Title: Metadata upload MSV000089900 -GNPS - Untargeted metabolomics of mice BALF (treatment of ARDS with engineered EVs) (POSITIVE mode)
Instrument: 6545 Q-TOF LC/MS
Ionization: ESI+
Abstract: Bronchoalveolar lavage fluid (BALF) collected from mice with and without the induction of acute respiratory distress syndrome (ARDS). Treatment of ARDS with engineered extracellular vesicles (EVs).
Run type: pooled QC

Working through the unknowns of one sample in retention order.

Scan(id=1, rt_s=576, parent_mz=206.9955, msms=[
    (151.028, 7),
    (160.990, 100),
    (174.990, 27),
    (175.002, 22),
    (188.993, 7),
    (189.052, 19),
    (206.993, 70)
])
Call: Candidate ion formulas, none certain: C6H7O6S+ (score 0.11, explains 34%). Precursor loses CH2O2 to 160.990.

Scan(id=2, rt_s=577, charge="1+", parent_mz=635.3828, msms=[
    (73.065, 3),
    (79.054, 5, "C6H7+"),
    (82.944, 3),
    (87.043, 16, "C4H7O2+"),
    (89.059, 90, "C4H9O2+"),
    (91.075, 3),
    (125.057, 4),
    (133.086, 100, "C6H13O3+"),
    (149.132, 2),
    (175.095, 7, "C8H15O4+"),
    (177.111, 15, "C8H17O4+"),
    (193.122, 7, "C12H17O2+"),
    (195.102, 3),
    (221.136, 4, "C10H21O5+"),
    (255.154, 6),
    (307.182, 5),
    (543.290, 2),
    (550.941, 6)
])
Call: Likely HO-PEG14-OH, OCCOCCOCCOCCOCCOCCOCCOCCOCCOCCOCCOCCOCCOCCO (C28H58O15, [M+H]+). Class: Organooxygen compounds. Confidence 0.80.
Structure candidates for C28H58O15 [M+H]+, most likely first: HO-PEG14-OH, OCCOCCOCCOCCOCCOCCOCCOCCOCCOCCOCCOCCOCCOCCO, p=0.80 | none of these, p=0.20

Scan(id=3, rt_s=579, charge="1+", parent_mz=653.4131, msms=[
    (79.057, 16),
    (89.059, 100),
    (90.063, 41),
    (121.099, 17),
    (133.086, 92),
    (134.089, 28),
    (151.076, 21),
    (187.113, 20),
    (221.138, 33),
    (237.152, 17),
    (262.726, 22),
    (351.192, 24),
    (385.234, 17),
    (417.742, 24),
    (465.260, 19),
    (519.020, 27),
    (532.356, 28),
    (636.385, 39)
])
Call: Tentative composition C28H62NO15+. What was isolated is the M+1 isotope of that ion.

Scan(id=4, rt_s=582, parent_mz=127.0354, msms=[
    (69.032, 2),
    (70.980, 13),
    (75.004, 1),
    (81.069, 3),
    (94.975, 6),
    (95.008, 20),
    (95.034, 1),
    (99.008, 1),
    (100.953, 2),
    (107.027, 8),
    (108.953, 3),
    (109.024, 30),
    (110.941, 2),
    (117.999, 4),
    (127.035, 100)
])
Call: Reads as magnesium adduct ion (MgC3H7N2O2+). This scan alone may not settle the call. Confidence 0.59.

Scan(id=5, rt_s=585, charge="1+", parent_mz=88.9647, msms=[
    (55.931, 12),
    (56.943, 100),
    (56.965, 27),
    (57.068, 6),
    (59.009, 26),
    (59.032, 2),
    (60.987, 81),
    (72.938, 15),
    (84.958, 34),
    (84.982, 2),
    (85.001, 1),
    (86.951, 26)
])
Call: Reads as inorganic or metal-containing ion. Confidence 0.80.

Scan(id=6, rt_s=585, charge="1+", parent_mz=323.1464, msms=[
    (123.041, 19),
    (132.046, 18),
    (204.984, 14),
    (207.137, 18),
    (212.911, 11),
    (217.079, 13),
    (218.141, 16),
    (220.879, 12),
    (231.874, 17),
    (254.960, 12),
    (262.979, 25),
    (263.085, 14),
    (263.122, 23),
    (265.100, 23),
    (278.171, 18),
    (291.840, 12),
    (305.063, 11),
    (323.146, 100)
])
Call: Tentative composition C15H24NaO6+. The call may need more than this one scan.

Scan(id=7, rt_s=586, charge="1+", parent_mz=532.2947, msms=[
    (73.029, 100, "C3H5O2+"),
    (81.035, 13, "C5H5O+"),
    (89.059, 76, "C4H9O2+"),
    (133.086, 58, "C6H13O3+"),
    (161.079, 18, "C7H13O4+"),
    (188.116, 18),
    (265.159, 15, "C19H21O+"),
    (267.136, 10, "C18H19O2+"),
    (303.197, 11),
    (329.088, 11),
    (406.691, 10),
    (417.456, 15),
    (428.266, 15),
    (432.800, 10),
    (459.281, 23, "C20H43O11+"),
    (460.653, 24),
    (467.738, 14),
    (497.135, 11)
])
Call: [M+NH4]+ of C22H42O13; best candidate, uncertain: O=C(O)CCOCCOCCOCCOCCOCCOCCOCCOCCOCCC(=O)O. Confidence 0.68.
Structure candidates for C22H42O13 [M+NH4]+, most likely first: O=C(O)CCOCCOCCOCCOCCOCCOCCOCCOCCOCCC(=O)O, p=0.68 | none of these, p=0.32

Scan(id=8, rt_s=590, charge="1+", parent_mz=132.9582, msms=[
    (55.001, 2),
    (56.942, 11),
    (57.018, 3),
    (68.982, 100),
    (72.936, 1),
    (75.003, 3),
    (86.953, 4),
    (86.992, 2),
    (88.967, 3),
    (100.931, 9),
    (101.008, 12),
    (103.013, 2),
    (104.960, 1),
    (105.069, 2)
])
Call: Reads as inorganic or metal-containing ion. Confidence 0.80.

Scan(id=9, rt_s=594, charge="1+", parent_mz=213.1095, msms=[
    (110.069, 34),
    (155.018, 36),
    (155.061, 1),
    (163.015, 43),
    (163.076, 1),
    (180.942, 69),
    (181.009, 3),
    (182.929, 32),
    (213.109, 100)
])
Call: Ion formula C9H18NaO4+; adduct and structure open. Another ion of the same compound would help confirm this. Much of the strong signal is not assigned to this ion.

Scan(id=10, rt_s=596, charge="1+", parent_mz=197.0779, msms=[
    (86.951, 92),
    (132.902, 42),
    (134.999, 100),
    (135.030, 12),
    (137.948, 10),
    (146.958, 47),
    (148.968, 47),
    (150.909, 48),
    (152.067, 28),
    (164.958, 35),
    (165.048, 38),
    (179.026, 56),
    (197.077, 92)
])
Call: Ion formula C8H14NaO4+; adduct and structure open. Another ion of the same compound would help confirm this. Much of the strong signal is not assigned to this ion.

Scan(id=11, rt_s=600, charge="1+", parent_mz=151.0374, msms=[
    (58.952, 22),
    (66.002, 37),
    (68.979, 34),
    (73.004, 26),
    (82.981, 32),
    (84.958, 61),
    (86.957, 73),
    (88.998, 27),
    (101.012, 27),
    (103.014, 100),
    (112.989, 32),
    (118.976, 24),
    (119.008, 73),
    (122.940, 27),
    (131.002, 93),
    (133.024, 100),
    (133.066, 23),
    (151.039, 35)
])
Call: No annotation.

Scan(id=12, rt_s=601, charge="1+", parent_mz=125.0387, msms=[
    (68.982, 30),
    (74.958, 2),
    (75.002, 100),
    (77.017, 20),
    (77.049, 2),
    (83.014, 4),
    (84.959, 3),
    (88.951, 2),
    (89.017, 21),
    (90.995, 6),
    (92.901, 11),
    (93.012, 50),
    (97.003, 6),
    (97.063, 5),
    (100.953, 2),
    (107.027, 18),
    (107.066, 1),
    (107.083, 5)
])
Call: Reads as aluminium adduct ion (AlC2H10O4+). Confidence 0.68.

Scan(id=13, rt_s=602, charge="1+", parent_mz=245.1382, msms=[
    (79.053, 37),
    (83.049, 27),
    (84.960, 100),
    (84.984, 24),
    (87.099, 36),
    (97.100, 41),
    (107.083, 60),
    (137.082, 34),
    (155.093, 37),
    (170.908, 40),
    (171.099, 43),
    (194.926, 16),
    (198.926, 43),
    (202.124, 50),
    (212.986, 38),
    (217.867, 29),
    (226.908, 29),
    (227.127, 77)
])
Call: Tentative composition C12H21O5+. This scan alone may not settle the call. Much of the strong signal is not assigned to this ion.

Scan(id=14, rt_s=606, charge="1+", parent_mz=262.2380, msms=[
    (57.071, 9, "C4H9+"),
    (88.075, 12, "C4H10NO+"),
    (89.058, 9),
    (102.092, 9, "C5H12NO+"),
    (112.990, 10),
    (121.101, 6, "C9H13+"),
    (122.093, 8),
    (156.884, 5),
    (162.126, 5),
    (183.080, 7),
    (183.980, 8),
    (200.201, 45, "C12H26NO+"),
    (218.091, 8),
    (226.192, 7),
    (233.065, 11),
    (240.106, 16),
    (244.225, 12, "C14H30NO2+"),
    (262.236, 100, "C14H32NO3+ (precursor)")
])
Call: Tentative composition C14H32NO3+. Confidence 0.56.

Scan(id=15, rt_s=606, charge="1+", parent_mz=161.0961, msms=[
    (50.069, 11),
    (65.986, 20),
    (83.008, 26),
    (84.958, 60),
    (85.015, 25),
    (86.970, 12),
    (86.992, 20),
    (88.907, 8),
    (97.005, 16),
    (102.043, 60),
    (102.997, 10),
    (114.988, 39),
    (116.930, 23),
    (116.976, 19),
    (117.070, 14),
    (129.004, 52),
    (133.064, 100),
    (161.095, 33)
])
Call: Tentative composition C11H13O+. This scan alone may not settle the call. Much of the strong signal is not assigned to this ion.

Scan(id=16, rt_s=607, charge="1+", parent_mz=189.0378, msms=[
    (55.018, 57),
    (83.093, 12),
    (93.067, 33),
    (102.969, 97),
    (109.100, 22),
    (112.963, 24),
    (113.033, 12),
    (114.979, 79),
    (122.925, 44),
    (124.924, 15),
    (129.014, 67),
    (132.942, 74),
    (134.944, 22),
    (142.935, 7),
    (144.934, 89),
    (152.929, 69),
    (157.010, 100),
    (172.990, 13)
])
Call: Precursor loses CH4O to 157.010.

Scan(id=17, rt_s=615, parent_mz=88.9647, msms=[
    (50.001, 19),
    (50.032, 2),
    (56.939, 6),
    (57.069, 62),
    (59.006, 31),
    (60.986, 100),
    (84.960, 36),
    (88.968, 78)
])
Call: Reads as inorganic or metal-containing ion. Confidence 0.80.

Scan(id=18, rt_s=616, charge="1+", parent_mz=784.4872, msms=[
    (81.034, 14, "C5H5O+"),
    (87.045, 32, "C4H7O2+"),
    (89.059, 100, "C4H9O2+"),
    (107.046, 6),
    (113.062, 7),
    (131.067, 9),
    (131.083, 11),
    (133.085, 85, "C6H13O3+"),
    (139.076, 6),
    (177.112, 39, "C8H17O4+"),
    (221.138, 18, "C10H21O5+"),
    (309.189, 10, "C14H29O7+"),
    (438.514, 10),
    (599.027, 8),
    (645.353, 7),
    (685.816, 9),
    (767.455, 13, "C34H71O18+"),
    (784.484, 7, "C34H74NO18+ (precursor)")
])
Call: Likely HO-PEG17-OH, OCCOCCOCCOCCOCCOCCOCCOCCOCCOCCOCCOCCOCCOCCOCCOCCOCCO (C34H70O18, [M+NH4]+). Class: Organooxygen compounds. Confidence 0.82.
Structure candidates for C34H70O18 [M+NH4]+, most likely first: HO-PEG17-OH, OCCOCCOCCOCCOCCOCCOCCOCCOCCOCCOCCOCCOCCOCCOCCOCCOCCO, p=0.82 | none of these, p=0.18

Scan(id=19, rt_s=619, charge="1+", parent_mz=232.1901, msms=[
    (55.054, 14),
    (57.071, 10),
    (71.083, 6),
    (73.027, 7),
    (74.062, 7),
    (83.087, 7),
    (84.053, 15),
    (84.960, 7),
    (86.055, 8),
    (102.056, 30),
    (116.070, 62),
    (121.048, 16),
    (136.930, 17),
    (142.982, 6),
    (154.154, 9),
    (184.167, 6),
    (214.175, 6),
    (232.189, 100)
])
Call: Tentative composition C12H26NO3+.

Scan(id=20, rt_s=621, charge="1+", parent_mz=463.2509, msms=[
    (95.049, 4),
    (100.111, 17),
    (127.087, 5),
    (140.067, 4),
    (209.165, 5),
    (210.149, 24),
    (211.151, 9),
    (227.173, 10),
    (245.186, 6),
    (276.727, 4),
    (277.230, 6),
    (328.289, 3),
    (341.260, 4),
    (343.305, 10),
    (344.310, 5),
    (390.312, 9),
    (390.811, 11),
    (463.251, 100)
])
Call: Ion formula C20H40NaO10+; adduct and structure open. Another ion of the same compound would help confirm this.

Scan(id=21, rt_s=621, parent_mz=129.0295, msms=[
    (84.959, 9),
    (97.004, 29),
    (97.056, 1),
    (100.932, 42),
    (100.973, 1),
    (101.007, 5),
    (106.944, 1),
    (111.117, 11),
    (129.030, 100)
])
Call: Reads as inorganic or metal-containing ion. Confidence 0.80.

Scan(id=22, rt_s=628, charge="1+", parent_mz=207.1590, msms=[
    (55.054, 51, "C4H7+"),
    (57.070, 36, "C4H9+"),
    (83.086, 8, "C6H11+"),
    (85.087, 1),
    (89.059, 100, "C4H9O2+"),
    (89.096, 2),
    (95.007, 3),
    (101.096, 4),
    (128.982, 5),
    (133.087, 10, "C6H13O3+"),
    (143.984, 7),
    (153.860, 2),
    (156.973, 12)
])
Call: Likely Triethylene glycol monobutyl ether, CCCCOCCOCCOCCO (C10H22O4, [M+H]+). Class: Organooxygen compounds. Confidence 0.89.
Structure candidates for C10H22O4 [M+H]+, most likely first: Triethylene glycol monobutyl ether, CCCCOCCOCCOCCO, p=0.89 | none of these, p=0.11

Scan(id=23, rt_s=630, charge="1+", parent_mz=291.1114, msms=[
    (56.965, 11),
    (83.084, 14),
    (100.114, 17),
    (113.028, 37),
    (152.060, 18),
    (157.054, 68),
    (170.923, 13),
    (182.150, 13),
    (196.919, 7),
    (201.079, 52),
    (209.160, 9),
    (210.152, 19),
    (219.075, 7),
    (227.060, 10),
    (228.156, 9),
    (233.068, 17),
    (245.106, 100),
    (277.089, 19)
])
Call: Precursor loses CH2O2 to 245.106.

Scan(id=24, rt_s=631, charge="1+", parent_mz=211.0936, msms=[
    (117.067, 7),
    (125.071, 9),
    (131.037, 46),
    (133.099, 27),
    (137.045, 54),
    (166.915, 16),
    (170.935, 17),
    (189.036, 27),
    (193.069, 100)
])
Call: Ion formula C9H16NaO4+; adduct and structure open. Another ion of the same compound would help confirm this. Much of the strong signal is not assigned to this ion.

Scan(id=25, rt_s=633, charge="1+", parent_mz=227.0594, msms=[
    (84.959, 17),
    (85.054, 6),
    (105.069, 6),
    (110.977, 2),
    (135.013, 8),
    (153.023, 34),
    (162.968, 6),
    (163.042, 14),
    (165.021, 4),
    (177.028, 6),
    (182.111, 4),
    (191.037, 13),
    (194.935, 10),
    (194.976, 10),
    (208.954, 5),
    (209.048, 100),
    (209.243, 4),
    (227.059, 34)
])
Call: Reads as calcium adduct ion (CaC9H15O4+). Confidence 0.86.
